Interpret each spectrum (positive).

{"Title": "F1", "PrecursorMz": 235.1811, "ions": [[235.181, 1.00, "C14H23N2O+ precursor"], [219.134, 0.03], [217.142, 0.04], [185.037, 0.01], [137.094, 0.04], [115.076, 0.06], [87.102, 0.03], [86.097, 0.28, "C5H12N+"]]}
Result: Ion formula probably C14H23N2O+. (p = 0.69). Retention 49 s.

{"Title": "F2", "PrecursorMz": 132.1004, "ions": [[132.102, 1.00, "C6H14NO2+ precursor"], [87.096, 0.11], [86.097, 0.32, "C5H12N+ (CH2O2 lost)"]]}
Result: Ion C6H14NO2+, likely [M+H]+ of C6H13NO2; structure open. Likely class: Carboxylic acids and derivatives. (p = 0.94). Retention 53 s.
Structure candidates for C6H13NO2 [M+H]+, most likely first: Leucine, CC(C)CC(N)C(=O)O: 0.29; Isoleucine, CCC(C)C(N)C(=O)O: 0.07; not listed: 0.64

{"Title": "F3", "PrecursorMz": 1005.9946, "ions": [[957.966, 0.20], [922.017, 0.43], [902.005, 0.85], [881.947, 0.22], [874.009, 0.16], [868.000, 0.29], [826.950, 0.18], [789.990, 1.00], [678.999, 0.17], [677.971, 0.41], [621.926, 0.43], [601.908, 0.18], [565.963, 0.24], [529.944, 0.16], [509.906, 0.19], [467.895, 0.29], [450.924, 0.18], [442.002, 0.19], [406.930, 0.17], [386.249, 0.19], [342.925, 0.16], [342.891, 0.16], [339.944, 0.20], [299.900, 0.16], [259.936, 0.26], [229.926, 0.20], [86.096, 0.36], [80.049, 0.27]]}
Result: Fragments with one fitting formula: 86.096 C5H12N+, 80.049 C5H6N+. Retention 71 s.

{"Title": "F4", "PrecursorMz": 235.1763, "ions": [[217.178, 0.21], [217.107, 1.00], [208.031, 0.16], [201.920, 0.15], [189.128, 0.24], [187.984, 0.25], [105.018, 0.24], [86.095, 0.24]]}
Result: Fragments with one fitting formula: 86.095 C5H12N+. Retention 78 s.

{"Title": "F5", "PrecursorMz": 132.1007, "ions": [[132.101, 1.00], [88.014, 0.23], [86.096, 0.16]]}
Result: Ion formula probably C6H14NO2+. This scan alone may not settle the call. Retention 84 s.

{"Title": "F6", "PrecursorMz": 235.1792, "ions": [[235.179, 1.00, "C14H23N2O+ precursor"], [217.150, 0.04], [212.960, 0.04], [199.094, 0.03], [193.157, 0.03, "C13H21O+ (CH2N2 lost)"], [173.085, 0.03], [111.078, 0.04], [110.072, 0.04], [86.096, 0.19, "C5H12N+"]]}
Result: Ion formula probably C14H23N2O+. (p = 0.69). Retention 100 s.

{"Title": "F7", "PrecursorMz": 235.1794, "ions": [[235.181, 1.00, "C14H23N2O+ precursor"], [227.014, 0.04], [191.160, 0.03], [190.162, 0.04], [177.056, 0.04], [86.096, 0.22, "C5H12N+"]]}
Result: Ion C14H23N2O+, likely [M+H]+ of C14H22N2O; structure open. (p = 0.83). Retention 144 s.

{"Title": "F8", "PrecursorMz": 235.1806, "ions": [[235.181, 1.00, "C14H23N2O+ precursor"], [217.196, 0.03], [217.107, 0.04], [193.122, 0.04], [190.131, 0.03], [184.923, 0.02], [97.905, 0.02], [86.096, 0.19, "C5H12N+"]]}
Result: Ion C14H23N2O+, likely [M+H]+ of C14H22N2O; structure open. Likely class: Benzene and substituted derivatives. (p = 0.85). Retention 280 s.

{"Title": "F9", "PrecursorMz": 399.3581, "ions": [[399.356, 0.25, "C23H47N2O3+ precursor"], [353.138, 0.02], [298.304, 0.04], [297.300, 0.21], [296.294, 1.00, "C19H38NO+"]]}
Result: Likely pendecamaine, CCCCCCCCCCCCCCCC(=O)NCCC[N+](C)(C)CC(=O)[O-] or a close isomer (C23H46N2O3, [M+H]+). This scan alone may not settle the call. (p = 0.76). Retention 350 s.
Structure candidates for C23H46N2O3 [M+H]+, most likely first: pendecamaine, CCCCCCCCCCCCCCCC(=O)NCCC[N+](C)(C)CC(=O)[O-]: 0.76; not listed: 0.24

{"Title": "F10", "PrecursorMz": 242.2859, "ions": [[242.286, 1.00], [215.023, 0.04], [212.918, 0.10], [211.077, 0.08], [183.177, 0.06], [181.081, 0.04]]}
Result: Ion formula probably C16H36N+. This scan alone may not settle the call. Retention 354 s.

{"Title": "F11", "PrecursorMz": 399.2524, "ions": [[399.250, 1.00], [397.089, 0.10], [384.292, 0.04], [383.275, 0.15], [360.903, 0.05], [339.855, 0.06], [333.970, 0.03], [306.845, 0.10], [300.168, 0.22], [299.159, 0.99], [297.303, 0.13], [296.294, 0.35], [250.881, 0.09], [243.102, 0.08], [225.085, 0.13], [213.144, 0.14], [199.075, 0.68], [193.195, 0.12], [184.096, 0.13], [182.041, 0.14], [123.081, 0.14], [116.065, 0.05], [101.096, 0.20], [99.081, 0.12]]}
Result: The ion is C18H40O7P+. Retention 363 s.

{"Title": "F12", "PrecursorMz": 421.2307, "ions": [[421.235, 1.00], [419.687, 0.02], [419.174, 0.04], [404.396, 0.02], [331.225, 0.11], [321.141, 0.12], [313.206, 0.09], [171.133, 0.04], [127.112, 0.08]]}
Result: Ion formula probably C18H39NaO7P+. This scan alone may not settle the call. Retention 363 s.

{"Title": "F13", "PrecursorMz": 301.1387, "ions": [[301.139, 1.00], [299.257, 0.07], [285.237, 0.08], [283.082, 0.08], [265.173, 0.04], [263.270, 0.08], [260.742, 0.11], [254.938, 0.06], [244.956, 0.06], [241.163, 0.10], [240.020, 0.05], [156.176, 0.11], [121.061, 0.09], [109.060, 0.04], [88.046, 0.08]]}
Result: Ion formula probably C16H22NaO4+. This scan alone may not settle the call. Retention 374 s.

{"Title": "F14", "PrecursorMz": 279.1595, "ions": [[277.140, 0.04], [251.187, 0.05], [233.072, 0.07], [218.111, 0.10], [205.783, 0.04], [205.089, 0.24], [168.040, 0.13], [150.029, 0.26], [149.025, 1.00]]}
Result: The ion is C16H23O4+. This scan alone may not settle the call. Much of the strong signal is not assigned to this ion. Retention 375 s.

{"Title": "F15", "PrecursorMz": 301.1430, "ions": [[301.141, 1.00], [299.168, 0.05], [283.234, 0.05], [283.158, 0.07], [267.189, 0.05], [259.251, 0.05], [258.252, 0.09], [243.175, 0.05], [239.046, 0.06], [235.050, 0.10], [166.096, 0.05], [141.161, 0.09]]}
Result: Ion formula probably C16H22NaO4+. This scan alone may not settle the call. Retention 377 s.

{"Title": "F16", "PrecursorMz": 427.3890, "ions": [[427.391, 0.24, "C25H51N2O3+ precursor"], [326.336, 0.03], [325.330, 0.26], [324.325, 1.00, "C21H42NO+"]]}
Result: Tentatively carboxymethyl-dimethyl-[3-(octadecanoylamino)propyl]azanium, CCCCCCCCCCCCCCCCCC(=O)NCCC[N+](C)(C)CC(=O)[O-] or a related isomer (C25H50N2O3, [M+H]+). (p = 0.69). Retention 384 s.
Structure candidates for C25H50N2O3 [M+H]+, most likely first: carboxymethyl-dimethyl-[3-(octadecanoylamino)propyl]azanium, CCCCCCCCCCCCCCCCCC(=O)NCCC[N+](C)(C)CC(=O)[O-]: 0.69; CC(C)CCCCCCCCCCCCCCC(=O)NCCC[N+](C)(C)CC(=O)[O-]: 0.06; not listed: 0.25

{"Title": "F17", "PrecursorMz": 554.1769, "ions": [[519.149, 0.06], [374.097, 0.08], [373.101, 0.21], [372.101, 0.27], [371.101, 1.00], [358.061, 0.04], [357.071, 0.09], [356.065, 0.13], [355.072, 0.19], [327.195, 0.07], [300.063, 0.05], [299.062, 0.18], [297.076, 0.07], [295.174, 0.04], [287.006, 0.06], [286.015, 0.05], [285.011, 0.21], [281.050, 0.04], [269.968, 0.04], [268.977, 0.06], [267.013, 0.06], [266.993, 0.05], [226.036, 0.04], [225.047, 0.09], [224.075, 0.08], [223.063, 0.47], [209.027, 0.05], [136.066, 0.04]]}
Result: Likely siloxane background ion. This scan alone may not settle the call. (p = 0.93). Retention 451 s.

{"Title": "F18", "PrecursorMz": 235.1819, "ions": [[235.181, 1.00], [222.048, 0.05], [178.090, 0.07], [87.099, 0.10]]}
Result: Ion formula probably C14H23N2O+. This scan alone may not settle the call. Retention 454 s.

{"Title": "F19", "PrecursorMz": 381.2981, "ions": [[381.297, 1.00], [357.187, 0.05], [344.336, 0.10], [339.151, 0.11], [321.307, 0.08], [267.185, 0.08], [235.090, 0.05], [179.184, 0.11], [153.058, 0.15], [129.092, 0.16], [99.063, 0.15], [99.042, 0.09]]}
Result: The ion is C21H42NaO4+. This ion alone may not settle the call. Retention 462 s.

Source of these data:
Instrument: maXis
This injection: run type: blank
Title: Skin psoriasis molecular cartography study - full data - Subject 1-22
